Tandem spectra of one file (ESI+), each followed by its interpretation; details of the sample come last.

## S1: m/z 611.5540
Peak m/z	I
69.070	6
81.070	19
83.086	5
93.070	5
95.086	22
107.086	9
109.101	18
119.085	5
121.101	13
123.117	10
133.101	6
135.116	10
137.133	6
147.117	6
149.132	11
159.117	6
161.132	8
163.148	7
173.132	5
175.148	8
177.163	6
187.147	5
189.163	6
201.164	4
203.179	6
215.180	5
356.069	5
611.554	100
Formula candidates: C45H71+ (score 0.67, explains 92%). If C45H71+: main product ions: 215.180 C16H23+, 203.179 C15H23+, 201.164 C15H21+, 189.163 C14H21+, 187.147 C14H19+, 177.163 C13H21+, 175.148 C13H19+, 173.132 C13H17+, 163.148 C12H19+, 161.132 C12H17+, 159.117 C12H15+, 149.132 C11H17+, 147.117 C11H15+, 137.133 C10H17+, 135.116 C10H15+, 133.101 C10H13+, 123.117 C9H15+, 121.101 C9H13+, 119.085 C9H11+, 109.101 C8H13+, 107.086 C8H11+, 95.086 C7H11+, 93.070 C7H9+, 83.086 C6H11+, 81.070 C6H9+, 69.070 C5H9+. It comes off at 19.6 min.

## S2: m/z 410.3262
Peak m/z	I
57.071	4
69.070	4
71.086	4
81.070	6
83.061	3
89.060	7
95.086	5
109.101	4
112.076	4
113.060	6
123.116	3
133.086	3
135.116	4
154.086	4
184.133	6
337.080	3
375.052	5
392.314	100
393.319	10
Fragments with one fitting formula: 113.060 C6H9O2+, 95.086 C7H11+, 89.060 C4H9O2+. It comes off at 19.8 min.

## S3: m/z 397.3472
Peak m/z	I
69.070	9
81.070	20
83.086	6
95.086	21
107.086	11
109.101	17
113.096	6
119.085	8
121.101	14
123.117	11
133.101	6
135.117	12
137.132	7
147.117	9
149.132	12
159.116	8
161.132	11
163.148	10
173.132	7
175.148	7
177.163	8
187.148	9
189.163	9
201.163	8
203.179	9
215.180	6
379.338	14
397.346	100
Mass differences fit H2O to 379.338. Fragments with one fitting formula: 173.132 C13H17+, 163.148 C12H19+, 161.132 C12H17+, 159.116 C12H15+, 149.132 C11H17+, 147.117 C11H15+, 137.132 C10H17+, 135.117 C10H15+, 133.101 C10H13+, 123.117 C9H15+, 121.101 C9H13+, 119.085 C9H11+, 113.096 C7H13O+, 109.101 C8H13+, 107.086 C8H11+, 95.086 C7H11+, 83.086 C6H11+. It comes off at 19.9 min.

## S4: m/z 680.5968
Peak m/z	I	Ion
69.070	33	C5H9+
81.070	100	C6H9+
93.070	28	C7H9+
95.086	81	C7H11+
105.070	18	C8H9+
107.086	42	C8H11+
109.101	64	C8H13+
119.086	21	C9H11+
121.101	56	C9H13+
123.117	38	C9H15+
133.101	31	C10H13+
135.117	41	C10H15+
137.132	23	C10H17+
145.101	15	C11H13+
147.116	31	C11H15+
149.132	37	C11H17+
159.117	19	C12H15+
161.132	32	C12H17+
163.148	23	C12H19+
173.132	17	C13H17+
175.148	21	C13H19+
177.164	13	C13H21+
189.163	17	C14H21+
201.163	15	C15H21+
495.265	33
551.328	22
627.549	30	C45H71O+ loss of 2 H2O + NH3
663.452	36
Likely formula C45H74O3 ([M+NH4]+, ion C45H78NO3+). (p = 0.72). It comes off at 20.1 min.

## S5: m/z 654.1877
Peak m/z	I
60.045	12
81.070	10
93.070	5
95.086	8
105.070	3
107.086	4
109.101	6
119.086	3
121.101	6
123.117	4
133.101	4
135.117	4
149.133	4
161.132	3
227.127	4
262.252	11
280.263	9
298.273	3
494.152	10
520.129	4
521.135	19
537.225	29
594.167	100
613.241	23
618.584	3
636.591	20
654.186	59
Mass differences fit C2H4O2 to 594.167. Fragments with one fitting formula: 121.101 C9H13+, 109.101 C8H13+, 95.086 C7H11+. It comes off at 20.1 min.

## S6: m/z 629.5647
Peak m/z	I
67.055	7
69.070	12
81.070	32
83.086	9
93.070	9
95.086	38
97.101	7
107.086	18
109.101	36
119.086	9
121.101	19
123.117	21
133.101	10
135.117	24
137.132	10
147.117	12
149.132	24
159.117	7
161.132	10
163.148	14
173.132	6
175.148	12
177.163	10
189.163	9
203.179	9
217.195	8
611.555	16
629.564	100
Mass differences fit H2O to 611.555. Fragments with one fitting formula: 173.132 C13H17+, 163.148 C12H19+, 161.132 C12H17+, 159.117 C12H15+, 149.132 C11H17+, 147.117 C11H15+, 137.132 C10H17+, 135.117 C10H15+, 133.101 C10H13+, 123.117 C9H15+, 121.101 C9H13+, 119.086 C9H11+, 109.101 C8H13+, 107.086 C8H11+, 97.101 C7H13+, 95.086 C7H11+, 93.070 C7H9+, 83.086 C6H11+. It comes off at 20.2 min.

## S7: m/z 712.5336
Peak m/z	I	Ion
60.045	14	C2H6NO+
67.055	14	C5H7+
79.055	7	C6H7+
81.070	16	C6H9+
82.066	12	C5H8N+
83.086	8	C6H11+
93.070	10	C7H9+
95.086	23	C7H11+
105.070	8	C8H9+
107.085	10	C8H11+
109.101	20	C8H13+
119.085	10	C9H11+
121.101	13	C9H13+
123.116	12	C9H15+
131.085	9	C10H11+
133.101	10	C10H13+
145.101	7	C11H13+
159.116	8	C12H15+
243.210	38	C18H27+
260.237	100	C18H30N+
261.221	9	C18H29O+
272.258	19	C16H34NO2+
278.247	16	C18H32NO+
368.314	17
514.461	34	C34H60NO2+
516.477	8	C34H62NO2+
532.472	94	C34H62NO3+
694.523	78	C40H72NO8+ loss of H2O
A weak lead: HexCer 34:3;O3, C40H73NO9, [M+H]+. (p = 0.60). It comes off at 20.4 min.

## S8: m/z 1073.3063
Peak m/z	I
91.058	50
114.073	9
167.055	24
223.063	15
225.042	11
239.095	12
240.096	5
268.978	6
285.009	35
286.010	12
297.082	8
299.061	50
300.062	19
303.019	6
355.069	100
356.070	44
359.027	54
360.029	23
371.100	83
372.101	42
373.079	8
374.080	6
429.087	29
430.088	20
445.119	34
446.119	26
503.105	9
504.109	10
Likely siloxane background ion. (p = 0.95). It comes off at 20.4 min.

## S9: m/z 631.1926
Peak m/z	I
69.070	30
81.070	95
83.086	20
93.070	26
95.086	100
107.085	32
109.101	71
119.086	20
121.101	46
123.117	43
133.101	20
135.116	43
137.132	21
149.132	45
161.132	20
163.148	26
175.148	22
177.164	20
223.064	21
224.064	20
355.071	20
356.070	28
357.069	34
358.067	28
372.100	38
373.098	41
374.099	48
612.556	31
Fragments with one fitting formula: 163.148 C12H19+, 161.132 C12H17+, 149.132 C11H17+, 137.132 C10H17+, 135.116 C10H15+, 133.101 C10H13+, 123.117 C9H15+, 121.101 C9H13+, 119.086 C9H11+, 109.101 C8H13+, 107.085 C8H11+, 95.086 C7H11+, 93.070 C7H9+, 83.086 C6H11+, 81.070 C6H9+. It comes off at 20.5 min.

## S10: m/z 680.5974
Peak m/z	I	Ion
67.986	22
69.070	28	C5H9+
81.070	100	C6H9+
83.086	18	C6H11+
93.070	23	C7H9+
95.086	60	C7H11+
107.086	36	C8H11+
109.101	59	C8H13+
119.085	21	C9H11+
121.101	51	C9H13+
123.117	39	C9H15+
133.101	26	C10H13+
135.117	48	C10H15+
137.132	18	C10H17+
147.116	28	C11H15+
149.132	38	C11H17+
159.117	19	C12H15+
161.132	23	C12H17+
163.148	20	C12H19+
173.132	17	C13H17+
175.148	22	C13H19+
189.164	19	C14H21+
203.179	16	C15H23+
495.265	57
551.326	35
607.386	17
627.553	34
663.452	70
Ion formula probably C45H78NO3+. This scan alone may not settle the call. (p = 0.70). It comes off at 20.5 min.

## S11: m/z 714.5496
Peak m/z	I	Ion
67.055	4
69.070	3
81.070	7	C6H9+
83.086	3
93.070	4	C7H9+
95.086	6	C7H11+
107.086	5	C8H11+
109.101	7	C8H13+
119.085	4
121.101	7	C9H13+
123.117	4
133.101	3
135.117	5	C10H15+
233.226	3
245.226	4
250.253	10	C17H32N+
262.252	100	C18H32N+
272.257	5	C16H34NO2+
280.263	8	C18H34NO+
441.321	5	C25H45O6+
504.475	3
516.476	25	C34H62NO2+
518.490	4
534.487	46	C34H64NO3+
551.501	4
696.538	46
Likely formula C40H75NO9 ([M+H]+, ion C40H76NO9+). Class: Sphingolipids. (p = 0.96). It comes off at 20.6 min.

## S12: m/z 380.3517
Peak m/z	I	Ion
57.071	3	C4H9+
69.070	1	C5H9+
71.086	1	C5H11+
74.097	13
81.070	1	C6H9+
83.086	2	C6H11+
107.085	1	C8H11+
109.101	2	C8H13+
110.060	1
111.044	17	C6H7O2+
121.101	1	C9H13+
123.116	1	C9H15+
135.116	1	C10H15+
137.132	1	C10H17+
153.091	2	C9H13O2+
163.111	1	C11H15O+
167.107	5	C10H15O2+
177.127	1	C12H17O+
181.122	5	C11H17O2+
195.138	4	C12H19O2+
205.158	1	C14H21O+
209.153	3	C13H21O2+
219.173	1
223.169	3	C14H23O2+
237.184	5	C15H25O2+
251.200	3	C16H27O2+
307.262	1	C20H35O2+ loss of C4H11N
380.351	100	precursor
Ion formula probably C24H46NO2+. (p = 0.70). It comes off at 20.6 min.

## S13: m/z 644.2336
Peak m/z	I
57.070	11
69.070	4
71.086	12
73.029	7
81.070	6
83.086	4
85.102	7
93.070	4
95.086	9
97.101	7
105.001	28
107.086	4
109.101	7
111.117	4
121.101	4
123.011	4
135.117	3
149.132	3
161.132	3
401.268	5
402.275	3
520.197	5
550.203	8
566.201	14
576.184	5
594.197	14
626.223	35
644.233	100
Mass differences fit H2O to 626.223. Formula candidates: C33H42NO8S2+ (score 0.62, explains 81%). If C33H42NO8S2+: fragment formulas: 626.223 C33H40NO7S2+, 594.197 C32H36NO6S2+, 566.201 C31H36NO5S2+, 401.268 C25H37O4+, 161.132 C12H17+, 149.132 C11H17+, 135.117 C10H15+, 123.011 C3H7O3S+, 121.101 C9H13+, 111.117 C8H15+, 109.101 C8H13+, 107.086 C8H11+, 105.001 C3H5O2S+, 97.101 C7H13+, 95.086 C7H11+, 93.070 C7H9+, 85.102 C6H13+, 83.086 C6H11+, 81.070 C6H9+, 73.029 C3H5O2+, 71.086 C5H11+, 69.070 C5H9+, 57.070 C4H9+. It comes off at 20.9 min.

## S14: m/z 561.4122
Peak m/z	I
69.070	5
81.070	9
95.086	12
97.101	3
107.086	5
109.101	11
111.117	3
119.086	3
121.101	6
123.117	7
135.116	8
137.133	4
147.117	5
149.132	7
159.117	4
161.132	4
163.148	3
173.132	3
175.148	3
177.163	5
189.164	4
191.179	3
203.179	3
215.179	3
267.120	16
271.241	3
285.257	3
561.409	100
Fragments with one fitting formula: 173.132 C13H17+, 163.148 C12H19+, 161.132 C12H17+, 159.117 C12H15+, 149.132 C11H17+, 147.117 C11H15+, 137.133 C10H17+, 135.116 C10H15+, 123.117 C9H15+, 121.101 C9H13+, 119.086 C9H11+, 111.117 C8H15+, 109.101 C8H13+, 107.086 C8H11+, 97.101 C7H13+, 95.086 C7H11+, 81.070 C6H9+, 69.070 C5H9+. It comes off at 20.9 min.

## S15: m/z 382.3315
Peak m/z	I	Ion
70.066	44	C4H8N+
116.071	100	C5H10NO2+
382.330	67	precursor
Tentatively N-Stearoyl proline, CCCCCCCCCCCCCCCCCC(=O)N1CCCC1C(=O)O or a related isomer (C23H43NO3, [M+H]+). Class: Carboxylic acids and derivatives. (p = 0.55). It comes off at 20.9 min.
Possible structures for C23H43NO3 [M+H]+ (probability): N-Stearoyl proline, CCCCCCCCCCCCCCCCCC(=O)N1CCCC1C(=O)O: 55%; none of these: 45%

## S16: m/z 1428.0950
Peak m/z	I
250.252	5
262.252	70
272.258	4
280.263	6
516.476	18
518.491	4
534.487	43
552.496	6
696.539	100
Composition C80H151N2O18+; not identified further. Another ion of the same compound would help confirm this. Much of the strong signal is not assigned to this ion. It comes off at 21.2 min.

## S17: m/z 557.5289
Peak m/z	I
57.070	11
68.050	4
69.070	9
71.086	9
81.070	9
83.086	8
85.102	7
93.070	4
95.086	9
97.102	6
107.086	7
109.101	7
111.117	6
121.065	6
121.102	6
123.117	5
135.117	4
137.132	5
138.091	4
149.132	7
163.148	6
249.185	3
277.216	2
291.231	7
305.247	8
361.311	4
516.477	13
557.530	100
Fragments with one fitting formula: 163.148 C12H19+, 149.132 C11H17+, 138.091 C8H12NO+, 137.132 C10H17+, 135.117 C10H15+, 123.117 C9H15+, 121.065 C8H9O+, 111.117 C8H15+, 109.101 C8H13+, 107.086 C8H11+, 97.102 C7H13+, 95.086 C7H11+, 93.070 C7H9+, 81.070 C6H9+. It comes off at 21.4 min.

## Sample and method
Source: Solanum
MS platform: Q Exactive Plus
Study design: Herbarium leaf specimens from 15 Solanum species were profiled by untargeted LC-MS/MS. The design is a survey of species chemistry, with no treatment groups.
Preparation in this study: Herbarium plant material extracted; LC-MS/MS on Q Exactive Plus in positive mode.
Method: positive mode, Q Exactive Plus
Material: herbarium plant specimen
Study: RFA Herbarium Solanum samples 2018
